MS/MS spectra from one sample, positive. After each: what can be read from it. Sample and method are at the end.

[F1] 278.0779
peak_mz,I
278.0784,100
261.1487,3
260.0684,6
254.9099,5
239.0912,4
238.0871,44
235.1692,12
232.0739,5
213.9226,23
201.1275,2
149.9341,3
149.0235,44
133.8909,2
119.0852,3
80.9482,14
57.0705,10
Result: Mass differences fit H2O to 260.0684. Small ions: 119.0852 C9H11+, 57.0705 C4H9+. No formula scored well. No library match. tR 0.5 min.

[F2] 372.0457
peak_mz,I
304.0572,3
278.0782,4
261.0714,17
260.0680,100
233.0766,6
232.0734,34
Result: Tentative formulas, best first: C10H19N3O6PS2+, score 0.10. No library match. tR 0.5 min.

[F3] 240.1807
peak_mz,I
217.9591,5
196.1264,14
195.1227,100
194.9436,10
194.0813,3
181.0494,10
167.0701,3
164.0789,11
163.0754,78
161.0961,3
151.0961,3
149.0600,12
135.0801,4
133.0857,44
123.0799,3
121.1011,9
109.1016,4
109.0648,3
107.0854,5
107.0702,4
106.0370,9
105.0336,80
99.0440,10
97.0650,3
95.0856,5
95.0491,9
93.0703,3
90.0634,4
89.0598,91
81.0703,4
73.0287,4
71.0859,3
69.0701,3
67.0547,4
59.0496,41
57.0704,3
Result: Best ion formula, uncertain: C10H26NO5+. tR 0.6 min.
Peaks: 195.1227 C8H19O5+ loss of C2H7N | 121.1011 C9H13+ | 109.1016 C8H13+ | 107.0854 C8H11+ | 99.0440 C5H7O2+ | 95.0856 C7H11+ | 95.0491 C6H7O+ | 89.0598 C4H9O2+ | 59.0496 C3H7O+
Possible structures for C10H22O5 [M+NH4]+ (probability): 3,6,9,12-Tetraoxatetradecan-1-ol, CCOCCOCCOCCOCCO: 26% | Tetraglyme, COCCOCCOCCOCCOC: 5% | other: 69%

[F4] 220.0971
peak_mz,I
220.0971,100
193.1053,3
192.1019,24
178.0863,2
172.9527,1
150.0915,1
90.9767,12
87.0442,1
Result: Best ion formula, uncertain: C12H14NO3+. tR 0.5 min.
Peaks: 220.0971 C12H14NO3+ precursor | 192.1019 C11H14NO2+ loss of CO | 178.0863 C10H12NO2+ loss of C2H2O | 150.0915 C9H12NO+ loss of C3H2O2 | 87.0442 C4H7O2+

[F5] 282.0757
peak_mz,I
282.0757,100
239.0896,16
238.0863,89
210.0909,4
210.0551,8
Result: Likely formula C16H11NO4 ([M+H]+, ion C16H12NO4+). tR 0.5 min.
Peaks: 282.0757 C16H12NO4+ precursor | 238.0863 C15H12NO2+ loss of CO2 | 210.0909 C14H12NO+ loss of C2O3 | 210.0551 C13H8NO2+ loss of C3H4O2

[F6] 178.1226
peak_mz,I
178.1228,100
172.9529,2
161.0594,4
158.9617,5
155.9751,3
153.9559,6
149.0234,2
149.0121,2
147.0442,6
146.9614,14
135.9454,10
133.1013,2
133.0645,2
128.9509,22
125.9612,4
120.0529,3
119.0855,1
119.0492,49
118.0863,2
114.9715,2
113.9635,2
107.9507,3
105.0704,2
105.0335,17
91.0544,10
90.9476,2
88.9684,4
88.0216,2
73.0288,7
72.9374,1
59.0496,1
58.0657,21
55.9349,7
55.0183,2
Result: Likely formula C11H16NO ([M]+, ion C11H16NO+). tR 0.6 min.
Peaks: 178.1228 C11H16NO+ precursor | 133.1013 C10H13+ loss of CH3NO | 119.0492 C8H7O+ loss of C3H9N | 105.0335 C7H5O+ loss of C4H11N | 91.0544 C7H7+ loss of C4H9NO | 58.0657 C3H8N+ | 55.0183 C3H3O+
Possible structures for C11H16NO [M]+ (probability): trimethyl(phenacyl)azanium, C[N+](C)(C)CC(=O)c1ccccc1: 51% | other: 49%

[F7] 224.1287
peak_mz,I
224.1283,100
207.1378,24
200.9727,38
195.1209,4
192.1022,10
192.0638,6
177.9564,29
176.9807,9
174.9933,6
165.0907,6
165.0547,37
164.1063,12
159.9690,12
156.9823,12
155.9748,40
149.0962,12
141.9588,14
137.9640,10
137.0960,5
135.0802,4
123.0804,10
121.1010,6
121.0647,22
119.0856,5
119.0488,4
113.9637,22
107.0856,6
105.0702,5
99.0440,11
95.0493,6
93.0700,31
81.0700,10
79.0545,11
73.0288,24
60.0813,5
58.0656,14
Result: Best ion formula, uncertain: C12H18NO3+. tR 0.5 min.
Peaks: 224.1283 C12H18NO3+ precursor | 192.1022 C11H14NO2+ loss of CH4O | 165.0907 C10H13O2+ loss of C2H5NO | 165.0547 C9H9O3+ loss of C3H9N | 164.1063 C10H14NO+ loss of C2H4O2 | 149.0962 C10H13O+ loss of C2H5NO2 | 137.0960 C9H13O+ loss of C3H5NO2 | 135.0802 C9H11O+ loss of C3H7NO2 | 123.0804 C8H11O+ | 121.1010 C9H13+ | 121.0647 C8H9O+ | 119.0856 C9H11+ | 119.0488 C8H7O+ | 107.0856 C8H11+ | 105.0702 C8H9+ | 99.0440 C5H7O2+ | 95.0493 C6H7O+ | 93.0700 C7H9+ | 81.0700 C6H9+ | 79.0545 C6H7+ | 73.0288 C3H5O2+ | 60.0813 C3H10N+ | 58.0656 C3H8N+

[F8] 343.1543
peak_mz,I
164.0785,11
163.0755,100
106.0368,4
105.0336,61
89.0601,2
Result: [M+H]+ of C20H22O5; best candidate, uncertain: Di(propylene glycol) dibenzoate, CC(COCC(C)OC(=O)c1ccccc1)OC(=O)c1ccccc1. tR 0.5 min.
Peaks: 163.0755 C10H11O2+ | 105.0336 C7H5O+
Possible structures for C20H22O5 [M+H]+ (probability): Di(propylene glycol) dibenzoate, CC(COCC(C)OC(=O)c1ccccc1)OC(=O)c1ccccc1: 61% | 2-(2-benzoyloxypropoxy)propyl benzoate, CC(COC(=O)c1ccccc1)OCC(C)OC(=O)c1ccccc1: 11% | 3-(3-benzoyloxypropoxy)propyl benzoate, O=C(OCCCOCCCOC(=O)c1ccccc1)c1ccccc1: 10% | 2-(1-benzoyloxypropan-2-yloxy)propyl benzoate, CC(COC(=O)c1ccccc1)OC(C)COC(=O)c1ccccc1: 9% | other: 9%

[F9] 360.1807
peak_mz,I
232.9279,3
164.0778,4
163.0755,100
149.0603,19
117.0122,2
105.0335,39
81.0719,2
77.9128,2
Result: [M+NH4]+ of C20H22O5; best candidate, uncertain: Di(propylene glycol) dibenzoate, CC(COCC(C)OC(=O)c1ccccc1)OC(=O)c1ccccc1. tR 0.6 min.
Peaks: 163.0755 C10H11O2+ | 149.0603 C9H9O2+ | 105.0335 C7H5O+
Possible structures for C20H22O5 [M+NH4]+ (probability): Di(propylene glycol) dibenzoate, CC(COCC(C)OC(=O)c1ccccc1)OC(=O)c1ccccc1: 62% | 2-(2-benzoyloxypropoxy)propyl benzoate, CC(COC(=O)c1ccccc1)OCC(C)OC(=O)c1ccccc1: 14% | 2-(1-benzoyloxypropan-2-yloxy)propyl benzoate, CC(COC(=O)c1ccccc1)OC(C)COC(=O)c1ccccc1: 6% | 3-(3-benzoyloxypropoxy)propyl benzoate, O=C(OCCCOCCCOC(=O)c1ccccc1)c1ccccc1: 4% | other: 14%

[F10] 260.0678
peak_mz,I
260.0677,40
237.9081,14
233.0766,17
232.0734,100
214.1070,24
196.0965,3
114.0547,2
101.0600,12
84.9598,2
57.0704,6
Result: Mass differences fit CO to 232.0734. Small ions: 57.0704 C4H9+. Tentative formulas, best first: C10H15NO5P+, score 0.15. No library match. tR 0.5 min.

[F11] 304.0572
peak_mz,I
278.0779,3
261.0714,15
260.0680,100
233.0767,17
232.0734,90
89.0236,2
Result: Best ion formula, uncertain: C16H11NNaO4+. tR 0.5 min.
Peaks: 260.0680 C15H11NNaO2+ loss of CO2 | 232.0734 C14H11NNaO+ loss of C2O3
Possible structures for C16H11NO4 [M+Na]+ (probability): O=C(O)C(=O)N1c2ccccc2CC(=O)c2ccccc21 (in silico): 6% | O=C(O)C(=O)N1c2ccccc2C2OC2c2ccccc21 (in silico): 4% | other: 90%

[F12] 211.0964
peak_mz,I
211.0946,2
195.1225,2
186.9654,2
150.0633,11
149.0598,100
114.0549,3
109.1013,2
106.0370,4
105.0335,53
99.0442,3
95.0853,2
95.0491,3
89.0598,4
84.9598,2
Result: Tentatively 2-(2-Hydroxyethoxy)ethyl benzoate, O=C(OCCOCCO)c1ccccc1 or a related isomer (C11H14O4, [M+H]+). tR 0.6 min.
Peaks: 211.0946 C11H15O4+ precursor | 149.0598 C9H9O2+ loss of C2H6O2 | 105.0335 C7H5O+ | 89.0598 C4H9O2+
Possible structures for C11H14O4 [M+H]+ (probability): 2-(2-Hydroxyethoxy)ethyl benzoate, O=C(OCCOCCO)c1ccccc1: 44% | other: 56%

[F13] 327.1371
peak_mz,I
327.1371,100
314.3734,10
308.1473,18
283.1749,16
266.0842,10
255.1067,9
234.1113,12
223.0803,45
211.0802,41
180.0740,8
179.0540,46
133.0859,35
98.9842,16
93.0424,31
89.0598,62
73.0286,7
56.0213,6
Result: Small ions: 89.0598 C4H9O2+, 73.0286 C3H5O2+. No formula scored well. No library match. tR 0.6 min.

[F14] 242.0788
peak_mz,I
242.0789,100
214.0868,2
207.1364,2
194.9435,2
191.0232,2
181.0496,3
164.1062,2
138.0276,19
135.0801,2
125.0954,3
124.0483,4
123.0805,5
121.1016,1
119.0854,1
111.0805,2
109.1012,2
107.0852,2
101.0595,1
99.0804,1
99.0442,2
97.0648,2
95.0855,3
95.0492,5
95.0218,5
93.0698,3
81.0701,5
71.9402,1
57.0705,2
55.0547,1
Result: Likely formula C12H13NO3 ([M+Na]+, ion C12H13NNaO3+). tR 0.5 min.

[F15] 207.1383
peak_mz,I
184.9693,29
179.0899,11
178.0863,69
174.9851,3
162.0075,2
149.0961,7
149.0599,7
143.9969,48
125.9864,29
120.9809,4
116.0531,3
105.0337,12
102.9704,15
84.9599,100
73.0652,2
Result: The ion is C13H19O2+. A better scan would help confirm this. tR 0.5 min.

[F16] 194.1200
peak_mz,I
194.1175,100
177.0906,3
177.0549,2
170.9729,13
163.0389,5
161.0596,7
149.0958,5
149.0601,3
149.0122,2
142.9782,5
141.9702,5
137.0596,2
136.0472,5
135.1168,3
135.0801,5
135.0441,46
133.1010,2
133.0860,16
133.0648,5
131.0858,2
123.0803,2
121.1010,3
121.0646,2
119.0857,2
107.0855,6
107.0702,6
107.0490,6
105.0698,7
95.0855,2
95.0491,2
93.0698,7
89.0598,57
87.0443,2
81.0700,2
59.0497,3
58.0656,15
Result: Likely formula C11H15NO2 ([M+H]+, ion C11H16NO2+). tR 0.5 min.
Peaks: 194.1175 C11H16NO2+ precursor | 177.0906 C11H13O2+ loss of NH3 | 149.0958 C10H13O+ loss of CH3NO | 149.0601 C9H9O2+ loss of C2H7N | 135.1168 C10H15+ loss of CHNO2 | 135.0801 C9H11O+ loss of C2H5NO | 135.0441 C8H7O2+ loss of C3H9N | 133.0648 C9H9O+ loss of C2H7NO | 121.1010 C9H13+ loss of C2H3NO2 | 107.0855 C8H11+ loss of C3H5NO2 | 107.0490 C7H7O+ loss of C4H9NO | 105.0698 C8H9+ loss of C3H7NO2 | 93.0698 C7H9+ | 87.0443 C4H7O2+ | 59.0497 C3H7O+ | 58.0656 C3H8N+

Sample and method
Sample origin: Homo sapiens
Mass spectrometer: Q Exactive
Study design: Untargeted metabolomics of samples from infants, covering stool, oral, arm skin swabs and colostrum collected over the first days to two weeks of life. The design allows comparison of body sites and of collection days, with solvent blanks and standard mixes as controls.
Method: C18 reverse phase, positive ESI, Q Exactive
Run type: standard
Extract: ethanol-water (9:1)
Repository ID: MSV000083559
